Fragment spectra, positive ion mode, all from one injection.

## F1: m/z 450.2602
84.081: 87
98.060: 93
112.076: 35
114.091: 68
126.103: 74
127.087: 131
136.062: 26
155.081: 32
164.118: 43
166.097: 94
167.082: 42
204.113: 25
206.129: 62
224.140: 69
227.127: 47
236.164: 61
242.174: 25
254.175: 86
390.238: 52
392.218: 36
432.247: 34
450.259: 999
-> Fragments with one fitting formula: 167.082 C8H11N2O2+, 164.118 C9H14N3+, 155.081 C7H11N2O2+, 136.062 C5H6N5+, 127.087 C6H11N2O+, 114.091 C6H12NO+, 112.076 C6H10NO+, 98.060 C5H8NO+, 84.081 C5H10N+. Retention 2.9 min.

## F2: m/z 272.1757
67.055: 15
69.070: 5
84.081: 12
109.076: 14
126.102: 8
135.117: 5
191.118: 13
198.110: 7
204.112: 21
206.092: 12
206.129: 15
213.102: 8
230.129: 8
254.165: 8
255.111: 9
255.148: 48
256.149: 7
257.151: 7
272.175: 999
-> Fragments with one fitting formula: 135.117 C10H15+, 109.076 C6H9N2+, 84.081 C5H10N+, 69.070 C5H9+, 67.055 C5H7+. Retention 2.9 min.

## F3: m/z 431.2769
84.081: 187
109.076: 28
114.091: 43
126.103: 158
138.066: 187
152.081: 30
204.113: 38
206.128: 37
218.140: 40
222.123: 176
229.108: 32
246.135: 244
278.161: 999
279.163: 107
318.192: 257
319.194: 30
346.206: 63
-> Fragments with one fitting formula: 138.066 C6H8N3O+, 84.081 C5H10N+. Retention 2.9 min.

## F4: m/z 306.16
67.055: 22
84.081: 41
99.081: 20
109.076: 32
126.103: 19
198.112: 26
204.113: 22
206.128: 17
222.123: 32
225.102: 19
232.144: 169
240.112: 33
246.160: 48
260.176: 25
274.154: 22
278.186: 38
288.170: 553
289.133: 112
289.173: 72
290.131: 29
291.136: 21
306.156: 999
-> Fragments with one fitting formula: 109.076 C6H9N2+, 84.081 C5H10N+. Retention 2.9 min.

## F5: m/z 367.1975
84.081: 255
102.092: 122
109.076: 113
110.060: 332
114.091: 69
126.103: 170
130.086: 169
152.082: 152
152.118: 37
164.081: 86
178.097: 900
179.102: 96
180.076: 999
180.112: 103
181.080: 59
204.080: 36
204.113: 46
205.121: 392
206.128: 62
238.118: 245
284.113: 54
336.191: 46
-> Fragments with one fitting formula: 152.082 C7H10N3O+, 130.086 C6H12NO2+, 114.091 C6H12NO+, 110.060 C6H8NO+, 109.076 C6H9N2+, 102.092 C5H12NO+, 84.081 C5H10N+. Retention 3.0 min.

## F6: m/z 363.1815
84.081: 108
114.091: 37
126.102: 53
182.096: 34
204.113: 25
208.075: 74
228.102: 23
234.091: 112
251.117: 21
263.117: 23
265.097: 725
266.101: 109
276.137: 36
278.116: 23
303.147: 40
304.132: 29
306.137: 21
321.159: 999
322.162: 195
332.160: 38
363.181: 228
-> Fragments with one fitting formula: 84.081 C5H10N+. Retention 3.0 min.

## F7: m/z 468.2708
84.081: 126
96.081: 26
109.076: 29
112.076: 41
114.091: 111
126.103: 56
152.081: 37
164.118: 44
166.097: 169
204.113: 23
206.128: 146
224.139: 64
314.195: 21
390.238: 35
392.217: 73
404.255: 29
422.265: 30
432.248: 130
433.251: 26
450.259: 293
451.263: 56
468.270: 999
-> Fragments with one fitting formula: 166.097 C8H12N3O+, 152.081 C7H10N3O+, 114.091 C6H12NO+, 112.076 C6H10NO+, 109.076 C6H9N2+, 96.081 C6H10N+, 84.081 C5H10N+. Retention 3.0 min.

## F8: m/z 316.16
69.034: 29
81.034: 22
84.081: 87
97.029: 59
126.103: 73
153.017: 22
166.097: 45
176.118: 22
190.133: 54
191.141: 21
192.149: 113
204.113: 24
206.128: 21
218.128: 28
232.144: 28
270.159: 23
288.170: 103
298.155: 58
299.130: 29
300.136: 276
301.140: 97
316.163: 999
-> Fragments with one fitting formula: 166.097 C8H12N3O+, 97.029 C5H5O2+, 84.081 C5H10N+, 81.034 C5H5O+, 69.034 C4H5O+. Retention 3.0 min.

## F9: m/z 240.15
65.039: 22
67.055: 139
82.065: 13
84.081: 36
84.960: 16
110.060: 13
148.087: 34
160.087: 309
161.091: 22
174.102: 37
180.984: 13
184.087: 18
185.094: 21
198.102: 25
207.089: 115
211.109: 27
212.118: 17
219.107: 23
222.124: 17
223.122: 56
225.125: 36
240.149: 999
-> Fragments with one fitting formula: 160.087 C9H10N3+, 148.087 C8H10N3+, 84.081 C5H10N+, 67.055 C5H7+, 65.039 C5H5+. Retention 3.0 min.

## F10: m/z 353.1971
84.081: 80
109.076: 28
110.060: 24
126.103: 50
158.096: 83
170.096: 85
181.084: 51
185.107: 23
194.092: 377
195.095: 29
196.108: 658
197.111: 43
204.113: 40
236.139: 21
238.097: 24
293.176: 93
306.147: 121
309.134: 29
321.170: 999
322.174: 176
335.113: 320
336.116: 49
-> Fragments with one fitting formula: 158.096 C11H12N+, 84.081 C5H10N+. Retention 3.0 min.

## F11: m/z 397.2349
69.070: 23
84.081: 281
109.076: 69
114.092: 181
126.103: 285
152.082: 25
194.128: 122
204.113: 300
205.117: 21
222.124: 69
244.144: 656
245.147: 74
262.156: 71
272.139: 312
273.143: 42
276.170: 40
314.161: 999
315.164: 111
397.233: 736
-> Fragments with one fitting formula: 114.092 C6H12NO+, 109.076 C6H9N2+, 84.081 C5H10N+. Retention 3.1 min.

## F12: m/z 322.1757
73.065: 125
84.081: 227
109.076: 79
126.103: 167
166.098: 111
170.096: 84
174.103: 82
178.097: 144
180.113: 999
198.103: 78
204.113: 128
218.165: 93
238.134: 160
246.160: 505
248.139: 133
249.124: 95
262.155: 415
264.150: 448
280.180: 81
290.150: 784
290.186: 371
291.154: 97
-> Fragments with one fitting formula: 174.103 C10H12N3+, 170.096 C12H12N+, 166.098 C8H12N3O+, 109.076 C6H9N2+, 84.081 C5H10N+, 73.065 C4H9O+. Retention 3.1 min.

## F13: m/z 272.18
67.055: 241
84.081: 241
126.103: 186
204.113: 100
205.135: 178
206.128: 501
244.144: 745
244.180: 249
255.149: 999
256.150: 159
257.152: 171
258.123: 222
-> Fragments with one fitting formula: 84.081 C5H10N+, 67.055 C5H7+. Retention 3.1 min.

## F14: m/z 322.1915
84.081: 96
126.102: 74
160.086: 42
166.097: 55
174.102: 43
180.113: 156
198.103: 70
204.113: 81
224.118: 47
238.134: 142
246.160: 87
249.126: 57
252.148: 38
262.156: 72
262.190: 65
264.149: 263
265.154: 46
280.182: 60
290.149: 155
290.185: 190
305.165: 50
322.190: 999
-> Fragments with one fitting formula: 174.102 C10H12N3+, 166.097 C8H12N3O+, 84.081 C5H10N+. Retention 3.1 min.

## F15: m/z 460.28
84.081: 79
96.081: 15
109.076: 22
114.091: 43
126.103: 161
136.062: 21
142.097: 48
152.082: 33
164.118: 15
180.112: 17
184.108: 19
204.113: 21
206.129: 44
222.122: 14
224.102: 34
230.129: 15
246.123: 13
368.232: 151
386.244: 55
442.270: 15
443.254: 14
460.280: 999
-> Fragments with one fitting formula: 164.118 C9H14N3+, 152.082 C7H10N3O+, 142.097 C6H12N3O+, 114.091 C6H12NO+, 109.076 C6H9N2+, 96.081 C6H10N+, 84.081 C5H10N+. Retention 3.1 min.

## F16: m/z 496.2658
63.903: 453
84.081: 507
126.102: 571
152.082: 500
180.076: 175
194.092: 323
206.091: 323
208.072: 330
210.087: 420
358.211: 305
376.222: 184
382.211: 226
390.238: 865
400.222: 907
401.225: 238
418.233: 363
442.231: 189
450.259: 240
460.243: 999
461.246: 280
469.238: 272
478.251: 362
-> Fragments with one fitting formula: 152.082 C7H10N3O+, 84.081 C5H10N+. Retention 3.1 min.

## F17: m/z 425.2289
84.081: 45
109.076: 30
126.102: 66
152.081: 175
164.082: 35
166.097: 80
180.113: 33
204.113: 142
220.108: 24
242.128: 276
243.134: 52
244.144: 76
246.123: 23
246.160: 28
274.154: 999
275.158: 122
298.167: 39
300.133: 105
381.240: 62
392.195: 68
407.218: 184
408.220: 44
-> Fragments with one fitting formula: 166.097 C8H12N3O+, 152.081 C7H10N3O+. Retention 3.1 min.

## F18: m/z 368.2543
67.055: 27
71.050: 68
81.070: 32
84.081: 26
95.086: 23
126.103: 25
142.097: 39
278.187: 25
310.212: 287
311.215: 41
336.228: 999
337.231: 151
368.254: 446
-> Fragments with one fitting formula: 71.050 C4H7O+. Retention 3.2 min.

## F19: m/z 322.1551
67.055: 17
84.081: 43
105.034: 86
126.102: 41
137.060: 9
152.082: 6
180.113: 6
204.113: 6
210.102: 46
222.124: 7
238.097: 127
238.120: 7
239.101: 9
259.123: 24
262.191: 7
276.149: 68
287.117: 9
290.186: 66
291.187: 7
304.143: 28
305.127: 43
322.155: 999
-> Fragments with one fitting formula: 84.081 C5H10N+, 67.055 C5H7+. Retention 3.2 min.

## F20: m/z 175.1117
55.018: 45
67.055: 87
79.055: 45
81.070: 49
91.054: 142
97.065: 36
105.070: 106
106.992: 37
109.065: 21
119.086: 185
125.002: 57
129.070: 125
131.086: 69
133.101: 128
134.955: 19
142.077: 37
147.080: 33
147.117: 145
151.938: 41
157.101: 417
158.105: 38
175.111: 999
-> Fragments with one fitting formula: 157.101 C12H13+, 147.117 C11H15+, 133.101 C10H13+, 131.086 C10H11+, 129.070 C10H9+, 119.086 C9H11+, 109.065 C7H9O+, 105.070 C8H9+, 97.065 C6H9O+, 91.054 C7H7+, 81.070 C6H9+, 79.055 C6H7+, 67.055 C5H7+, 55.018 C3H3O+. Retention 3.2 min.

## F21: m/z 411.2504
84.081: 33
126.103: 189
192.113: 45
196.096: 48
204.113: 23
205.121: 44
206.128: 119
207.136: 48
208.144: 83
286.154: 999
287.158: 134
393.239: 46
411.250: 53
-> No annotation. Retention 3.2 min.

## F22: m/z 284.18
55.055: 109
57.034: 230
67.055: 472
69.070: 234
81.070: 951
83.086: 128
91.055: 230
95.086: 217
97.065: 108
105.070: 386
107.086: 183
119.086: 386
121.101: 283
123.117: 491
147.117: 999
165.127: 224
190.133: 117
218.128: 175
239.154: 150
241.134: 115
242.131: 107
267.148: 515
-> Fragments with one fitting formula: 147.117 C11H15+, 123.117 C9H15+, 121.101 C9H13+, 119.086 C9H11+, 107.086 C8H11+, 105.070 C8H9+, 97.065 C6H9O+, 95.086 C7H11+, 91.055 C7H7+, 83.086 C6H11+, 81.070 C6H9+, 69.070 C5H9+, 67.055 C5H7+, 57.034 C3H5O+, 55.055 C4H7+. Retention 3.2 min.

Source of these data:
Organism: Euphorbiaceae
MS platform: Q-Exactive Plus
Study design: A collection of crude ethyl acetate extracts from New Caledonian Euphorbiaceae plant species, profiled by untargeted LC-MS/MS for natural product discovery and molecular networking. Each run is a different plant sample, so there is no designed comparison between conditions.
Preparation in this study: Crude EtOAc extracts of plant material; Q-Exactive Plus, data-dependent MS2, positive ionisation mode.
Material: plant crude extract
Method: Q-Exactive Plus, ddMS2, positive mode
Extract: ethyl acetate
Setting: New Caledonia
Data set: New Caledonian Euphorbiaceae part1
MassIVE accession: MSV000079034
